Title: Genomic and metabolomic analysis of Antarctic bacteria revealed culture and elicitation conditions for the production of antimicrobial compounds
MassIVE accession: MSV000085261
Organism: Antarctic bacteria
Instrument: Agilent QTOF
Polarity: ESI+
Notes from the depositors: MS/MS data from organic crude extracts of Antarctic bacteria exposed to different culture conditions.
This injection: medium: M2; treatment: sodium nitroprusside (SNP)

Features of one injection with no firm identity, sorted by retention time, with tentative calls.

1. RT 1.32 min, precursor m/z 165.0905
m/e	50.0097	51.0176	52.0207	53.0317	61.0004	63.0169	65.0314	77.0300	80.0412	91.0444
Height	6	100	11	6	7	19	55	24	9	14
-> Ion formula probably C10H13O2+. Another ion of the same compound would help confirm this. Some main peaks are unassigned, so the spectrum may be mixed.

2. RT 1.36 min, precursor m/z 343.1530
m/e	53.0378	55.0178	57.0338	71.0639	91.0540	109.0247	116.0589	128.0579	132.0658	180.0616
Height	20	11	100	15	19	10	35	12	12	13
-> Small ions: 57.0338 C3H5O+, 55.0178 C3H3O+.

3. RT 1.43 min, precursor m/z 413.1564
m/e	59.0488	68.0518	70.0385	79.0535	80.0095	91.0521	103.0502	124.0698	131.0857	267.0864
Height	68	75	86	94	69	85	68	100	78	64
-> Small ions: 131.0857 C10H11+, 70.0385 C2H4N3+, 59.0488 C3H7O+.

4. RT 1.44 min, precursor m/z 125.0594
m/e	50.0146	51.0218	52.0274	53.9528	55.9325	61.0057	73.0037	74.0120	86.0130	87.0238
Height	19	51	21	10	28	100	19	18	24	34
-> Likely formula C7H8O2 ([M+H]+, ion C7H9O2+).

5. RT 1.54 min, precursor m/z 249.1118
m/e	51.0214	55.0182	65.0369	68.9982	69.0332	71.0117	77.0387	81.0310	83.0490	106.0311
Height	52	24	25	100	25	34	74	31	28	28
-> Ion formula probably C14H17O4+.

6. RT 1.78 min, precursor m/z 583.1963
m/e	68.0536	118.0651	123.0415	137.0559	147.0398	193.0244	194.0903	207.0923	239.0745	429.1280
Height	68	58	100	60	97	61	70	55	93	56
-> Small ions: 118.0651 C8H8N+.

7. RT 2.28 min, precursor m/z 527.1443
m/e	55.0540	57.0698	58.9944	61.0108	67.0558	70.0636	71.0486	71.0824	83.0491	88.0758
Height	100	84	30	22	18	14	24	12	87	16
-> Small ions: 88.0758 C4H10NO+, 70.0636 C4H8N+, 57.0698 C4H9+, 55.0540 C4H7+.

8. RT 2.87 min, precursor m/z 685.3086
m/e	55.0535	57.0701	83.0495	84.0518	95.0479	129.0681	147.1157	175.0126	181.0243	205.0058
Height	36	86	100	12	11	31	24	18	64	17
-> Small ions: 57.0701 C4H9+, 55.0535 C4H7+.

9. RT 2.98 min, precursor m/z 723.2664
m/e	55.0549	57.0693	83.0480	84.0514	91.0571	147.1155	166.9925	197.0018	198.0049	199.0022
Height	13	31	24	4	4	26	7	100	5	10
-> Small ions: 57.0693 C4H9+, 55.0549 C4H7+.
